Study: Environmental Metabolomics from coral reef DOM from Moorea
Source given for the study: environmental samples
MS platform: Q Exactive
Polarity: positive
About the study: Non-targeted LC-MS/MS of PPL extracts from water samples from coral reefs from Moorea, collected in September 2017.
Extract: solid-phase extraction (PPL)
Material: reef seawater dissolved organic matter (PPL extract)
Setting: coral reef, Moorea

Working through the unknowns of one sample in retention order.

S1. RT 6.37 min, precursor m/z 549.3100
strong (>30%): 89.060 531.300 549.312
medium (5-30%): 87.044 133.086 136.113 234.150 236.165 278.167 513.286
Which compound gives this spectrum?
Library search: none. No confident formula. Precursor loses H2O to 531.300. Fragments with one fitting formula: 136.113 C9H14N+, 133.086 C6H13O3+, 89.060 C4H9O2+, 87.044 C4H7O2+. Possible markers: 133.086 (polyethylene glycol unit), 89.060 (polyethylene glycol unit).

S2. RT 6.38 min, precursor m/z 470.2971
strong (>30%): 89.060 [C4H9O2+] 99.044 [C5H7O2+] 133.086 [C6H13O3+]
medium (5-30%): 81.070 [C6H9+] 87.044 [C4H7O2+] 99.080 [C6H11O+] 117.055 [C5H9O3+] 143.107 [C8H15O2+] 389.160 453.269 [C21H41O10+ loss of NH3]
What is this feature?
Ion C21H44NO10+, likely [M+NH4]+ of C21H40O10; structure open.

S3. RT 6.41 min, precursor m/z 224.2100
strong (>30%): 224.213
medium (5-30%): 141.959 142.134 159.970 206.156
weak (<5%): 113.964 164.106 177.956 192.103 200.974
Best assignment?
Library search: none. No confident formula.

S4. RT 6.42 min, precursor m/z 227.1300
strong (>30%): 100.112 137.133 [C10H17+ loss of C2H2O4] 227.128 [precursor]
medium (5-30%): 81.070 [C6H9+ loss of C6H10O4] 95.086 [C7H11+ loss of C5H8O4] 107.086 [C8H11+ loss of C4H8O4] 125.096 [C8H13O+ loss of C4H6O3] 163.112 [C11H15O+ loss of CH2O2 + H2O] 195.102 [C11H15O3+ loss of CH4O] 209.117 [C12H17O3+ loss of H2O]
Best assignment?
Ion C12H19O4+, likely [M+H]+ of C12H18O4; structure open.

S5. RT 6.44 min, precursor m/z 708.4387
strong (>30%): 89.060 [C4H9O2+] 117.055 [C5H9O3+] 133.086 [C6H13O3+]
medium (5-30%): 81.070 [C6H9+] 86.097 87.044 [C4H7O2+] 99.080 [C6H11O+] 131.071 [C6H11O3+] 143.107 [C8H15O2+] 177.112 [C8H17O4+]
Which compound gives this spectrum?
Tentative composition C31H66NO16+.

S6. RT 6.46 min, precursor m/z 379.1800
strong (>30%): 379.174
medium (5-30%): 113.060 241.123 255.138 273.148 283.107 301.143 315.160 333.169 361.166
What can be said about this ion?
Reads as calcium adduct ion (CaC16H34NO4Cl+).

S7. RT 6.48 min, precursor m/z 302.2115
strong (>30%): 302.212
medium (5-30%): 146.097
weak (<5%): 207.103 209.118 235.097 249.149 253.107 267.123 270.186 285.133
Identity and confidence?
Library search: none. No confident formula. Precursor loses CH4O to 270.186. Fragments with one fitting formula: 146.097 C10H12N+.

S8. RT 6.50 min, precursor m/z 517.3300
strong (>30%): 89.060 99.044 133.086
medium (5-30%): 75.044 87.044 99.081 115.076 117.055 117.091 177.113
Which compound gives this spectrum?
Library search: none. Ranked ion formulas (unconfirmed): C27H50O7P+, score 0.55; C26H49N2O6S+, score 0.14. If right, neutral C27H49O7P, [M+H]+. Assuming C27H50O7P+: fragments: 117.091 C6H13O2+, 117.055 C5H9O3+, 115.076 C6H11O2+, 99.081 C6H11O+, 99.044 C5H7O2+, 87.044 C4H7O2+, 75.044 C3H7O2+.

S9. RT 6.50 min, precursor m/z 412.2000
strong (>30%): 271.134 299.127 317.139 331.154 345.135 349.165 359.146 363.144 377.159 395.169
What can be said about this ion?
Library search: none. No confident formula.

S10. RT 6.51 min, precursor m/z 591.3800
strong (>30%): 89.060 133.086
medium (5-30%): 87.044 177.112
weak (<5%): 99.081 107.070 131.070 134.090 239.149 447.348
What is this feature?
Ion C26H56NO13+, likely [M+NH4]+ of C26H52O13; structure open. What was isolated is the M+1 isotope of that ion.

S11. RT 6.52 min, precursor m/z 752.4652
strong (>30%): 89.060 [C4H9O2+] 117.055 [C5H9O3+] 133.086 [C6H13O3+]
medium (5-30%): 81.070 [C6H9+] 86.060 86.097 87.044 [C4H7O2+] 99.081 [C6H11O+] 143.107 [C8H15O2+] 177.113 [C8H17O4+]
Best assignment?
Tentative composition C33H70NO17+.

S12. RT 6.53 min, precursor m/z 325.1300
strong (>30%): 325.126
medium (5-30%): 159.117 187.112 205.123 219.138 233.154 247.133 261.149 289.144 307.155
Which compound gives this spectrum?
Reads as calcium adduct ion (CaC13H23N3O4+).

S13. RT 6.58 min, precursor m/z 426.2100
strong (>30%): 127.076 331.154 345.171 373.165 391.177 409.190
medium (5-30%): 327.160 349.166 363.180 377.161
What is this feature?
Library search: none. No confident formula. Fragments with one fitting formula: 127.076 C7H11O2+.

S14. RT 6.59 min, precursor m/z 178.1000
strong (>30%): 83.086 [C6H11+ loss of C2H6ClNO] 97.101 [C7H13+ loss of CH4ClNO] 125.096 178.100 [precursor]
medium (5-30%): 86.060 [C4H8NO+ loss of C4H9Cl] 100.076 [C5H10NO+ loss of C3H7Cl] 100.112 [C6H14N+ loss of C2H3ClO] 107.086 142.123 [C8H16NO+ loss of HCl]
weak (<5%): 81.070 [C6H9+ loss of C2H8ClNO]
Identity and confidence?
Tentatively 8-chlorooctanamide, NC(=O)CCCCCCCCl (C8H16ClNO, [M+H]+).
Structure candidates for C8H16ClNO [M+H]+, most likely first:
  8-chlorooctanamide, NC(=O)CCCCCCCCl 0.64
  other 0.36

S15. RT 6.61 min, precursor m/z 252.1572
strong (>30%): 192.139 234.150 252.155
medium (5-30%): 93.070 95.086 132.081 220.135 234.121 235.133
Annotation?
Composition C12H23NNaO3+; not identified further. Another ion of the same compound would help confirm this.

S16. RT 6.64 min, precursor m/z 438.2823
strong (>30%): 251.162 [C13H24NaO3+ loss of C9H17NO3] 438.283 [precursor]
medium (5-30%): 277.178 [C15H26NaO3+ loss of C7H15NO3] 317.208 [C18H30NaO3+ loss of C4H11NO3] 373.272 375.181 391.284 403.172 420.272 [C22H39NNaO5+ loss of H2O] 421.187
Annotation?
Ion C22H41NNaO6+, likely [M+Na]+ of C22H41NO6; structure open.

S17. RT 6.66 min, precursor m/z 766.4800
strong (>30%): 87.044 [C4H7O2+] 89.060 [C4H9O2+] 131.070 [C6H11O3+] 133.086 [C6H13O3+]
medium (5-30%): 86.060 99.044 [C5H7O2+] 99.080 [C6H11O+] 143.107 [C8H15O2+] 175.098 [C8H15O4+] 177.113 [C8H17O4+]
Best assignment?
Ion C34H72NO17+, likely [M+NH4]+ of C34H68O17; structure open.

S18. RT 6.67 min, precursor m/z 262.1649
strong (>30%): 111.081 [C7H11O+ loss of C5H13NO4] 153.091 [C9H13O2+ loss of C3H11NO3] 181.086 [C10H13O3+ loss of C2H11NO2]
medium (5-30%): 213.112 [C11H17O4+ loss of CH7NO] 244.207
weak (<5%): 81.070 93.070 107.086 125.097 202.123
Which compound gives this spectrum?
Ion C12H24NO5+, likely [M+NH4]+ of C12H20O5; structure open.

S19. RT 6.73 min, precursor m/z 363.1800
strong (>30%): 345.170 [C20H25O5+ loss of H2O] 363.179 [precursor]
medium (5-30%): 107.086 [C8H11+] 243.138 [C16H19O2+ loss of C4H8O4] 271.169 [C18H23O2+ loss of C2H4O4] 285.148 [C18H21O3+ loss of C2H6O3] 299.163 303.159 [C18H23O4+ loss of C2H4O2] 317.175 [C19H25O4+ loss of CH2O2] 327.159 [C20H23O4+ loss of 2 H2O]
Annotation?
Ion C20H27O6+, likely [M+H]+ of C20H26O6; structure open.

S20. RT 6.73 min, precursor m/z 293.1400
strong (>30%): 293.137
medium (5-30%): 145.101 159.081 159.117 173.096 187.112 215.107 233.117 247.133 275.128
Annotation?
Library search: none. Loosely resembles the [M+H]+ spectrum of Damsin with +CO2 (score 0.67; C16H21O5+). No confident formula. Precursor loses CH2O2 to 247.133. Fragments with one fitting formula: 159.117 C12H15+, 145.101 C11H13+.

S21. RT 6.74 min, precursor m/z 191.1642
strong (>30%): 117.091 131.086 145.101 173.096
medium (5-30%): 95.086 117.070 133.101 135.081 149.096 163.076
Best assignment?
Ion C10H23O3+, likely [M+H]+ of C10H22O3; structure open.

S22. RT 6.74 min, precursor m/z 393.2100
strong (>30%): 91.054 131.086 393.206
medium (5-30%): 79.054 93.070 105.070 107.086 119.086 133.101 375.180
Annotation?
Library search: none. Ranked ion formulas (unconfirmed): C22H33O4S+, score 0.68. Assuming C22H33O4S+: peaks explained: 133.101 C10H13+, 131.086 C10H11+, 119.086 C9H11+, 107.086 C8H11+, 105.070 C8H9+, 93.070 C7H9+, 91.054 C7H7+, 79.054 C6H7+.

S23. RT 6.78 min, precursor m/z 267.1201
strong (>30%): 109.101 [C8H13+ loss of C4H7NaO5] 249.149 267.121 [precursor]
medium (5-30%): 111.044 [C6H7O2+ loss of C6H13NaO3] 119.086 [C9H11+ loss of C3H9NaO5] 161.096 [C11H13O+ loss of CH7NaO4] 189.128 207.102 [C12H15O3+ loss of H5NaO2] 207.138 209.117 [C12H17O3+ loss of H3NaO2]
Best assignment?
Tentative composition C12H20NaO5+. This scan alone may not settle the call.

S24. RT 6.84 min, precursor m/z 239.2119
strong (>30%): 239.212 [precursor]
medium (5-30%): 75.056 [C2H7N2O+ loss of C12H20] 157.134 [C8H17N2O+ loss of C6H10]
weak (<5%): 83.086 [C6H11+ loss of C8H16N2O] 119.086 [C9H11+ loss of C5H16N2O] 121.101 [C9H13+ loss of C5H14N2O] 123.081 [C8H11O+ loss of C6H16N2] 179.107 193.122 207.102
Annotation?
Tentative composition C14H27N2O+. This scan alone may not settle the call.

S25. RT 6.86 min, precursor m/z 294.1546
strong (>30%): 157.050 [C7H9O4+ loss of C5H15NO3]
medium (5-30%): 84.081 100.076 128.107 129.019 [C5H5O4+ loss of C7H19NO3] 133.050 [C5H9O4+ loss of C7H15NO3] 167.102 203.091 [C9H15O5+ loss of C3H9NO2] 276.173 277.145
Identity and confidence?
Likely Triethyl citrate, CCOC(=O)CC(O)(CC(=O)OCC)C(=O)OCC (C12H20O7, [M+NH4]+).
Structure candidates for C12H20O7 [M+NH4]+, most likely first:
  Triethyl citrate, CCOC(=O)CC(O)(CC(=O)OCC)C(=O)OCC 0.84
  other 0.16

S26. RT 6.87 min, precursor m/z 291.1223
strong (>30%): 121.028 [C7H5O2+ loss of C9H14O3]
medium (5-30%): 123.044 [C7H7O2+ loss of C9H12O3] 135.081 [C9H11O+ loss of C7H8O4] 189.091 [C12H13O2+ loss of C4H6O3] 205.097 213.091 [C14H13O2+ loss of C2H6O3] 217.086 [C13H13O3+ loss of C3H6O2] 231.102 [C14H15O3+ loss of C2H4O2] 245.117 [C15H17O3+ loss of CH2O2] 259.096 [C15H15O4+ loss of CH4O]
Identity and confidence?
Ion C16H19O5+, likely [M+H]+ of C16H18O5; structure open.

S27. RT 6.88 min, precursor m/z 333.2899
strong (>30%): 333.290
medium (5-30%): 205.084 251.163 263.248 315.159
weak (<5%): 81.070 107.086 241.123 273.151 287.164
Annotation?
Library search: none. No confident formula. Fragments with one fitting formula: 107.086 C8H11+, 81.070 C6H9+.

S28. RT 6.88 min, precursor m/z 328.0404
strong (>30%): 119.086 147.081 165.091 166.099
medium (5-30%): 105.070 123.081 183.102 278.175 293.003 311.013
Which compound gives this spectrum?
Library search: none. Ranked ion formulas (unconfirmed): C14H15ClNO4S+, score 0.08. Precursor loses H2O + NH3 to 293.003. Fragments with one fitting formula: 123.081 C8H11O+, 119.086 C9H11+, 105.070 C8H9+.

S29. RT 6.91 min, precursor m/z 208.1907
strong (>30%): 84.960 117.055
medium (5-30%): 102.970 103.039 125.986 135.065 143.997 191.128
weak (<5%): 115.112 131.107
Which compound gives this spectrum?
Tentative composition C10H26NO3+. This scan alone may not settle the call. Some main peaks are unassigned, so the spectrum may be mixed.

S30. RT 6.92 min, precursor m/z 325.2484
strong (>30%): 255.175 272.201 [C18H26NO+ loss of 2 H2O + NH3] 273.185 290.211 [C18H28NO2+ loss of H2O + NH3]
medium (5-30%): 147.117 [C11H15+ loss of C7H18N2O3] 161.096 [C11H13O+ loss of C7H20N2O2] 175.112 [C12H15O+ loss of C6H18N2O2] 237.164 291.195 325.250 [precursor]
What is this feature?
Tentative composition C18H33N2O3+. This scan alone may not settle the call.
